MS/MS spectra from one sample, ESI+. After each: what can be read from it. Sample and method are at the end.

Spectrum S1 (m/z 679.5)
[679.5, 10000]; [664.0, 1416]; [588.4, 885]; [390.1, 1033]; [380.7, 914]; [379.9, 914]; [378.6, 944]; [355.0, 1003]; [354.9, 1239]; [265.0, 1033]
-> Tentative composition C33H68NaO12+. Another ion of the same compound would help confirm this. tR 5.1 min.

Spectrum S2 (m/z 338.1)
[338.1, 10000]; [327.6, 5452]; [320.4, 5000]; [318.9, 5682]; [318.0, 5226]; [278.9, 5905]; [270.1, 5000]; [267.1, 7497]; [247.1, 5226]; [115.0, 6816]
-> Tentative composition C20H17O5+. What was isolated is the M+1 isotope of that ion. tR 5.2 min.

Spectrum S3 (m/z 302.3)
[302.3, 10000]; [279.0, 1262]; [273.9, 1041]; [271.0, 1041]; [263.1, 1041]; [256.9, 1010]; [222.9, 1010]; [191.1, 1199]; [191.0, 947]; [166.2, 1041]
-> Tentative composition C18H40NO2+. A better scan would help confirm this. tR 5.2 min.

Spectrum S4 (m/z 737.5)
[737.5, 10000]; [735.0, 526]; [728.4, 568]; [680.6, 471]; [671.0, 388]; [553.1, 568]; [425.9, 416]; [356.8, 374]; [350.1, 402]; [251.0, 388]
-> Composition C36H74NaO13+; not identified further. Another ion of the same compound would help confirm this. tR 5.4 min.

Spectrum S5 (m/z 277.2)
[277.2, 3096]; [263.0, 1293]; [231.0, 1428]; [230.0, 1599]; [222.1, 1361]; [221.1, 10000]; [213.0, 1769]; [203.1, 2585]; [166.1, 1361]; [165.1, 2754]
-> Tentative composition C17H25O3+. A better scan would help confirm this. tR 5.5 min.

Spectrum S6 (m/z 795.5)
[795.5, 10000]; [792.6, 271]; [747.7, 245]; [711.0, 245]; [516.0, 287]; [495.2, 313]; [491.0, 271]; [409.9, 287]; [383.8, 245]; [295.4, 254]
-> Composition C39H80NaO14+; not identified further. Another ion of the same compound would help confirm this. tR 5.7 min.

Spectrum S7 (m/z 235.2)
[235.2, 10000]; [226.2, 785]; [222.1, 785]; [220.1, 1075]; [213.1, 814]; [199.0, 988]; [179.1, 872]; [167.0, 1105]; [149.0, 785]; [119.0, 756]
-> Tentative composition C15H23O2+. A better scan would help confirm this. tR 5.7 min.

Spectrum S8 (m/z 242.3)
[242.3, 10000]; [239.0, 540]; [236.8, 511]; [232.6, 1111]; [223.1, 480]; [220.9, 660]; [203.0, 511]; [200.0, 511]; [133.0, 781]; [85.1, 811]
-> Tentative composition C16H36N+. A better scan would help confirm this. tR 5.8 min.

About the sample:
Acquired on: impact
Method: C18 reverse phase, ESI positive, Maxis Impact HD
Run type: blank
Dataset: Malawi Legume Study
Tags: Stool, metabolomics
MassIVE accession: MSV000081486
